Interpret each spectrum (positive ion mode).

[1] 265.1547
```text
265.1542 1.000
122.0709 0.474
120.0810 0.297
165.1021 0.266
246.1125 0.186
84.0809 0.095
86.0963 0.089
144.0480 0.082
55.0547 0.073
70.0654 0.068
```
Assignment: Ion formula probably C14H21N2O3+. Likely class: Carboxylic acids and derivatives. Confidence 0.76. RT 44 s.
Annotated peaks: 55.0547: C4H7+; 70.0654: C4H8N+; 84.0809: C5H10N+; 86.0963: C5H12N+; 120.0810: C8H10N+; 165.1021: C9H13N2O+; 265.1542: C14H21N2O3+ precursor

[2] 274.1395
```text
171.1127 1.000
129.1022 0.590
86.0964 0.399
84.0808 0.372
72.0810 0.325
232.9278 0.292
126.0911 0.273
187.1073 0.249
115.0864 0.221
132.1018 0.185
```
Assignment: Ion C11H20N3O5+, likely [M+H]+ of C11H19N3O5; structure open. Confidence 0.78. RT 44 s.
Annotated peaks: 72.0810: C4H10N+; 84.0808: C5H10N+; 86.0964: C5H12N+; 115.0864: C5H11N2O+; 126.0911: C7H12NO+; 129.1022: C6H13N2O+; 132.1018: C6H14NO2+; 171.1127: C8H15N2O2+; 187.1073: C8H15N2O3+ (C3H5NO2 lost)

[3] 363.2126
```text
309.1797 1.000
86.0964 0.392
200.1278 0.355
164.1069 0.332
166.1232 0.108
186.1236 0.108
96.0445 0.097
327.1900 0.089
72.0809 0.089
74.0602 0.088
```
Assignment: Ion C16H31N2O7+, likely [M+H]+ of C16H30N2O7; structure open. Confidence 0.76. RT 44 s.
Annotated peaks: 72.0809: C4H10N+; 74.0602: C3H8NO+; 86.0964: C5H12N+; 96.0445: C5H6NO+; 164.1069: C10H14NO+; 166.1232: C10H16NO+; 200.1278: C10H18NO3+; 309.1797: C16H25N2O4+ (3 H2O lost); 327.1900: C16H27N2O5+ (2 H2O lost)

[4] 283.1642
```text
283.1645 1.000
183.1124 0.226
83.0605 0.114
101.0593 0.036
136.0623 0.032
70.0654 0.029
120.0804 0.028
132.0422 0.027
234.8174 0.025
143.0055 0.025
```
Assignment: Ion formula probably C14H23N2O4+. Confidence 0.62. RT 45 s.
Annotated peaks: 70.0654: C4H8N+; 83.0605: C4H7N2+; 101.0593: C5H9O2+; 120.0804: C8H10N+; 136.0623: C7H8N2O+•; 183.1124: C9H15N2O2+; 283.1645: C14H23N2O4+ precursor
Possible structures for C14H23N2O4 [M]+ (probability): Cc1n(CCCCC(=O)O)cc[n+]1CCCCC(=O)O (in silico), p=0.16; not listed, p=0.84

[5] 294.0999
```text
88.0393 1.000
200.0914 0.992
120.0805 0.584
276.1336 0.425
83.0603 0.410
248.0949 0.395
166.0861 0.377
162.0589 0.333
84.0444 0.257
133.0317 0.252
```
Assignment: Neutral losses: CH2O2 to 248.0949, C5H8O4 to 162.0589. Small ions: 120.0805 C8H10N+, 88.0393 C3H6NO2+, 84.0444 C4H6NO+, 83.0603 C4H7N2+. Candidate ion formulas, none certain: C11H20NO6S+ 0.31. RT 45 s.

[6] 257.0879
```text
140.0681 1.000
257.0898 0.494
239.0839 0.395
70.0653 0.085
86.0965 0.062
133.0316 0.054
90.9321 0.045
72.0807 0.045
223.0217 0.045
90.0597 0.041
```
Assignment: Small ions: 86.0965 C5H12N+, 70.0653 C4H8N+. RT 51 s.

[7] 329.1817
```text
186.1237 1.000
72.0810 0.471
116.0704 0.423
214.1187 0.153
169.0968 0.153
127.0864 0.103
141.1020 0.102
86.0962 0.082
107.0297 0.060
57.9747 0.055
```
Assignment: Tentatively Asn-Val-Pro, CC(C)C(NC(=O)C(N)CC(N)=O)C(=O)N1CCCC1C(=O)O or a related isomer (C14H24N4O5, [M+H]+). Likely class: Carboxylic acids and derivatives. Confidence 0.60. RT 62 s.
Annotated peaks: 72.0810: C4H10N+; 86.0962: C5H12N+; 116.0704: C5H10NO2+; 127.0864: C6H11N2O+; 141.1020: C7H13N2O+; 169.0968: C8H13N2O2+; 186.1237: C8H16N3O2+; 214.1187: C9H16N3O3+
Possible structures for C14H24N4O5 [M+H]+ (probability): Asn-Val-Pro, CC(C)C(NC(=O)C(N)CC(N)=O)C(=O)N1CCCC1C(=O)O, p=0.60; not listed, p=0.40

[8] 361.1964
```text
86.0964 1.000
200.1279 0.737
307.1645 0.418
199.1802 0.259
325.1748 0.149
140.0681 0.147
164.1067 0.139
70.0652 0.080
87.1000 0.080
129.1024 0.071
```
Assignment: Ion C16H29N2O7+, likely [M+H]+ of C16H28N2O7; structure open. Likely class: Carboxylic acids and derivatives. Confidence 0.85. RT 67 s.
Annotated peaks: 70.0652: C4H8N+; 86.0964: C5H12N+; 129.1024: C6H13N2O+; 164.1067: C10H14NO+; 199.1802: C11H23N2O+; 200.1279: C10H18NO3+; 307.1645: C16H23N2O4+ (3 H2O lost); 325.1748: C16H25N2O5+ (2 H2O lost)

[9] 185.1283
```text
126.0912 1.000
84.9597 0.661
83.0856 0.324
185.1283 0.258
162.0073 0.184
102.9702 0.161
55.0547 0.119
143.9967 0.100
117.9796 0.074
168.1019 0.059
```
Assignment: Ion formula probably C9H17N2O2+. The call may need more than this one scan. Confidence 0.64. RT 88 s.
Annotated peaks: 55.0547: C4H7+; 83.0856: C6H11+; 126.0912: C7H12NO+ (C2H5NO lost); 168.1019: C9H14NO2+ (NH3 lost); 185.1283: C9H17N2O2+ precursor

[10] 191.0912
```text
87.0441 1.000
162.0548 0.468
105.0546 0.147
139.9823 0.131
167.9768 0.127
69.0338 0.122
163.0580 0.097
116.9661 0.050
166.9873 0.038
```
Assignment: Ion formula probably C8H15O5+. The call may need more than this one scan. Confidence 0.84. RT 91 s.
Annotated peaks: 69.0338: C4H5O+; 87.0441: C4H7O2+; 105.0546: C4H9O3+ (C4H6O2 lost)
Possible structures for C8H14O5 [M+H]+ (probability): CC(O)CC(=O)OC(C)CC(=O)O, p=0.19; not listed, p=0.81

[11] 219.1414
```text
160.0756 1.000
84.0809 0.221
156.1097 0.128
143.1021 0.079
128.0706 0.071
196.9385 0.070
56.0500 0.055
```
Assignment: Not annotated. RT 116 s.

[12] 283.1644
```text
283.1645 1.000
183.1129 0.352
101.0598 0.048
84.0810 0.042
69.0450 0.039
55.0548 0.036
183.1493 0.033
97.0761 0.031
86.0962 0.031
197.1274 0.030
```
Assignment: Candidate ion formulas, none certain: C14H23N2O4+ 0.69. If right, neutral C14H22N2O4, [M+H]+. Assuming C14H23N2O4+: fragment formulas: 197.1274 C10H17N2O2+, 183.1493 C10H19N2O+, 183.1129 C9H15N2O2+, 101.0598 C5H9O2+, 97.0761 C5H9N2+, 86.0962 C5H12N+, 84.0810 C5H10N+, 69.0450 C3H5N2+, 55.0548 C4H7+. RT 125 s.

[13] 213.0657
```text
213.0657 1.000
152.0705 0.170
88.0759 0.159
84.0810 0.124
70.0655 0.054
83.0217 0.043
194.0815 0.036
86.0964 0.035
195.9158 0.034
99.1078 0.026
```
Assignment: Small ions: 88.0759 C4H10NO+, 70.0655 C4H8N+. RT 129 s.

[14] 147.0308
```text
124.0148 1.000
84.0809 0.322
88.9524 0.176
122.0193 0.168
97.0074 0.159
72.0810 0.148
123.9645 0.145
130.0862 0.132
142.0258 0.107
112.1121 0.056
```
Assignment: No annotation. RT 132 s.

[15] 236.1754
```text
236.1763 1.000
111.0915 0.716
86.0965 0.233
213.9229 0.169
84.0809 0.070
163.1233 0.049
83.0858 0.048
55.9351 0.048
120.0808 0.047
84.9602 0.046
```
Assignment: Ion formula probably C13H22N3O+. Confidence 0.81. RT 133 s.
Annotated peaks: 83.0858: C6H11+; 84.0809: C5H10N+; 86.0965: C5H12N+; 111.0915: C6H11N2+; 120.0808: C8H10N+; 163.1233: C10H15N2+ (C3H7NO lost); 236.1763: C13H22N3O+ precursor

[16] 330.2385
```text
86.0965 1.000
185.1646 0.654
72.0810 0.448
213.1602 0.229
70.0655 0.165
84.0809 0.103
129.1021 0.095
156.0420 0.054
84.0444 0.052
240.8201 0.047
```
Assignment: Ion C16H32N3O4+, likely [M+H]+ of C16H31N3O4; structure open. Confidence 0.98. RT 134 s.
Annotated peaks: 70.0655: C4H8N+; 72.0810: C4H10N+; 84.0444: C4H6NO+; 84.0809: C5H10N+; 86.0965: C5H12N+; 129.1021: C6H13N2O+; 185.1646: C10H21N2O+; 213.1602: C11H21N2O2+
Possible structures for C16H31N3O4 [M+H]+ (probability): Leu-Val-Val, CC(C)CC(N)C(=O)NC(C(=O)NC(C(=O)O)C(C)C)C(C)C, p=0.11; Ile-Val-Val, CCC(C)C(N)C(=O)NC(C(=O)NC(C(=O)O)C(C)C)C(C)C, p=0.05; Val-Ile-Val, CCC(C)C(NC(=O)C(N)C(C)C)C(=O)NC(C(=O)O)C(C)C, p=0.05; Val-Leu-Val, CC(C)CC(NC(=O)C(N)C(C)C)C(=O)NC(C(=O)O)C(C)C, p=0.03; not listed, p=0.76

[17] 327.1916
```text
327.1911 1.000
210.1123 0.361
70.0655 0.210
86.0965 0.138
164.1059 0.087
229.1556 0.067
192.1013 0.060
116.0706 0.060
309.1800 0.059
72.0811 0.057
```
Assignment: Ion C16H27N2O5+, likely [M+H]+ of C16H26N2O5; structure open. Likely class: Carboxylic acids and derivatives. Confidence 0.72. RT 134 s.
Annotated peaks: 70.0655: C4H8N+; 72.0811: C4H10N+; 86.0965: C5H12N+; 116.0706: C5H10NO2+; 192.1013: C11H14NO2+; 210.1123: C11H16NO3+; 309.1800: C16H25N2O4+ (H2O lost); 327.1911: C16H27N2O5+ precursor

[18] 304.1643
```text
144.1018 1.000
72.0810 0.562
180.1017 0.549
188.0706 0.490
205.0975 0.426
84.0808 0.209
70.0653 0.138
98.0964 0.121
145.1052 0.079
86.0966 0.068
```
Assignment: Tentatively Val-trp, CC(C)C(N)C(=O)NC(Cc1c[nH]c2ccccc12)C(=O)O or a related isomer (C16H21N3O3, [M+H]+). Confidence 0.60. RT 137 s.
Annotated peaks: 70.0653: C4H8N+; 72.0810: C4H10N+; 84.0808: C5H10N+; 86.0966: C5H12N+; 98.0964: C6H12N+; 144.1018: C7H14NO2+; 180.1017: C10H14NO2+; 188.0706: C11H10NO2+; 205.0975: C11H13N2O2+ (C5H9NO lost)
Possible structures for C16H21N3O3 [M+H]+ (probability): Val-trp, CC(C)C(N)C(=O)NC(Cc1c[nH]c2ccccc12)C(=O)O, p=0.60; not listed, p=0.40

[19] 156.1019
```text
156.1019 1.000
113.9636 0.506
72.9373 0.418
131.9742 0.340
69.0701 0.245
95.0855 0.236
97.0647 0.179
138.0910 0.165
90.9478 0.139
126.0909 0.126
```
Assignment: The ion is C8H14NO2+. RT 148 s.

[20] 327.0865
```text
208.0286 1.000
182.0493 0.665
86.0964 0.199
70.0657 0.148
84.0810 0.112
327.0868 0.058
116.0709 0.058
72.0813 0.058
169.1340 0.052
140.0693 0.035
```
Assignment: [M+H]+ of C11H14N6O4S; best candidate, uncertain: CSc1nc(NC(=O)NC(C(=O)O)C(C)O)c2[nH]cnc2n1. Confidence 0.56. RT 149 s.
Annotated peaks: 70.0657: C4H8N+; 72.0813: C4H10N+; 84.0810: C5H10N+; 86.0964: C5H12N+; 116.0709: C5H10NO2+; 182.0493: C6H8N5S+; 208.0286: C7H6N5OS+; 327.0868: C11H15N6O4S+ precursor
Possible structures for C11H14N6O4S [M+H]+ (probability): CSc1nc(NC(=O)NC(C(=O)O)C(C)O)c2[nH]cnc2n1, p=0.56; not listed, p=0.44

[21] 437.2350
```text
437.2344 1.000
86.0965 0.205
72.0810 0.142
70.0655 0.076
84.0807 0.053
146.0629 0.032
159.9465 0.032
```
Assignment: Small ions: 86.0965 C5H12N+, 84.0807 C5H10N+, 72.0810 C4H10N+, 70.0655 C4H8N+. RT 156 s.

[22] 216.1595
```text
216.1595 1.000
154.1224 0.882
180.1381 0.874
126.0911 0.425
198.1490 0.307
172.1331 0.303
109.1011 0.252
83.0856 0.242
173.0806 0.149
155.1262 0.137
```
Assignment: The ion is C11H22NO3+. A better scan would help confirm this. Confidence 0.94. RT 157 s.
Annotated peaks: 83.0856: C6H11+; 109.1011: C8H13+; 126.0911: C7H12NO+ (C4H10O2 lost); 154.1224: C9H16NO+ (C2H6O2 lost); 172.1331: C9H18NO2+ (C2H4O lost); 180.1381: C11H18NO+ (2 H2O lost); 198.1490: C11H20NO2+ (H2O lost); 216.1595: C11H22NO3+ precursor

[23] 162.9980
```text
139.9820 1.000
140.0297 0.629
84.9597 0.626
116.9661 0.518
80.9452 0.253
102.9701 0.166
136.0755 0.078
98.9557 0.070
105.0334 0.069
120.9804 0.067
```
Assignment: Likely inorganic or metal-containing ion. A better scan would help confirm this. Confidence 0.78. RT 163 s.

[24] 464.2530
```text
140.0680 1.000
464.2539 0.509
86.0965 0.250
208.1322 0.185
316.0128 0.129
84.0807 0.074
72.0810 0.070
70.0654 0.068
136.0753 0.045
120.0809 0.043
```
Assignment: Ion C25H35N3NaO4+, likely [M+Na]+ of C25H35N3O4; structure open. Likely class: Phenols. Another ion of the same compound would help confirm this. Confidence 0.86. RT 168 s.
Annotated peaks: 70.0654: C4H8N+; 72.0810: C4H10N+; 84.0807: C5H10N+; 86.0965: C5H12N+; 120.0809: C8H10N+; 136.0753: C8H10NO+; 140.0680: C5H11NNaO2+; 208.1322: C12H18NO2+; 464.2539: C25H35N3NaO4+ precursor

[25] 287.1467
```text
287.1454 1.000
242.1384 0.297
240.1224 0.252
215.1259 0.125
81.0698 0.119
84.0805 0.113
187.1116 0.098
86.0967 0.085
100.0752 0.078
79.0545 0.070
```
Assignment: Small ions: 86.0967 C5H12N+, 84.0805 C5H10N+, 81.0698 C6H9+, 79.0545 C6H7+. RT 171 s.

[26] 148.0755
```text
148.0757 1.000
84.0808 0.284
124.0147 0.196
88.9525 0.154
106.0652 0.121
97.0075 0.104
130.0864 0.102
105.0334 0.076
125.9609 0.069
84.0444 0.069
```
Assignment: Ion C9H10NO+, likely [M+H]+ of C9H9NO; structure open. RT 175 s.

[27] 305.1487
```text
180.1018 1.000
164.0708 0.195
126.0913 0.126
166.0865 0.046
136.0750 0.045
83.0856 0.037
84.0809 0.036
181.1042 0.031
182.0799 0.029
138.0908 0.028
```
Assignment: Ion formula probably C16H21N2O4+. Confidence 0.73. RT 175 s.
Annotated peaks: 126.0913: C7H12NO+; 136.0750: C8H10NO+; 164.0708: C9H10NO2+; 166.0865: C9H12NO2+; 180.1018: C10H14NO2+

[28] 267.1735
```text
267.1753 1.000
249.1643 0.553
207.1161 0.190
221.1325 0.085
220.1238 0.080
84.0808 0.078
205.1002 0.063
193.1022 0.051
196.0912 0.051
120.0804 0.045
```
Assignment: Neutral losses: H2O to 249.1643, C2H6O to 221.1325. RT 176 s.

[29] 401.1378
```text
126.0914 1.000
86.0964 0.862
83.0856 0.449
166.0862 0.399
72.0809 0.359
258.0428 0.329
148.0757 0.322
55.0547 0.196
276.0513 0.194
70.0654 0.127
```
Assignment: Small ions: 126.0914 C7H12NO+, 86.0964 C5H12N+, 83.0856 C6H11+, 72.0809 C4H10N+, 70.0654 C4H8N+, 55.0547 C4H7+. Candidate ion formulas, none certain: C17H25N2O7S+ 0.09. RT 177 s.

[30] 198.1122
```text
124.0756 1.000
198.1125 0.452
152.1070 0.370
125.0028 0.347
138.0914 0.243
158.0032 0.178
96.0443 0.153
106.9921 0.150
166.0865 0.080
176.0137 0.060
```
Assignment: Ion formula probably C10H16NO3+. Confidence 0.63. RT 181 s.
Annotated peaks: 96.0443: C5H6NO+; 124.0756: C7H10NO+ (C3H6O2 lost); 138.0914: C8H12NO+ (C2H4O2 lost); 152.1070: C9H14NO+ (CH2O2 lost); 166.0865: C9H12NO2+ (CH4O lost); 198.1125: C10H16NO3+ precursor

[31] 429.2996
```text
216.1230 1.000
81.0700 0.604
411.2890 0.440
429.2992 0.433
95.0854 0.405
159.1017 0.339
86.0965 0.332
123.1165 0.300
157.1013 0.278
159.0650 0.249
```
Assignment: Neutral losses: H2O to 411.2890. Small ions: 159.1017 C8H15O3+, 157.1013 C12H13+, 123.1165 C9H15+, 95.0854 C7H11+, 86.0965 C5H12N+, 81.0700 C6H9+. RT 184 s.

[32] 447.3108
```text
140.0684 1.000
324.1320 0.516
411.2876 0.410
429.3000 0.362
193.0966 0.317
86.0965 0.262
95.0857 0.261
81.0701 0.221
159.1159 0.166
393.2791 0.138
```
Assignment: Neutral losses: H2O to 429.3000, 3 H2O to 393.2791. Small ions: 95.0857 C7H11+, 86.0965 C5H12N+, 81.0701 C6H9+. RT 184 s.

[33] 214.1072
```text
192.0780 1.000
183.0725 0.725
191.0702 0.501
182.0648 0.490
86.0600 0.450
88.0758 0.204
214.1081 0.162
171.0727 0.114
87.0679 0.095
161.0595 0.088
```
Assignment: The ion is C10H16NO4+. A better scan would help confirm this. Much of the strong signal is not assigned to this ion. RT 185 s.

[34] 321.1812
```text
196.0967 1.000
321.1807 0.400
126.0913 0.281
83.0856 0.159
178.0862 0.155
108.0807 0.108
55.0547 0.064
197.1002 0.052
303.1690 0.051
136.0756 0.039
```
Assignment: Ion formula probably C17H25N2O4+. Confidence 0.81. RT 188 s.
Annotated peaks: 55.0547: C4H7+; 83.0856: C6H11+; 108.0807: C7H10N+; 126.0913: C7H12NO+; 178.0862: C10H12NO2+; 196.0967: C10H14NO3+; 303.1690: C17H23N2O3+ (H2O lost); 321.1807: C17H25N2O4+ precursor

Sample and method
Organism or sample type: Rattus norvegicus
MS platform: maXis
Preparation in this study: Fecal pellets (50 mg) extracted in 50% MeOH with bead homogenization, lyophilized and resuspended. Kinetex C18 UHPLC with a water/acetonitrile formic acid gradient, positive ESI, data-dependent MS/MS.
Material: feces
Method: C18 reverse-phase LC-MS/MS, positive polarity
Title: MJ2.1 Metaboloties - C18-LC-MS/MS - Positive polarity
Tags: MJ2.1 metabolites
MassIVE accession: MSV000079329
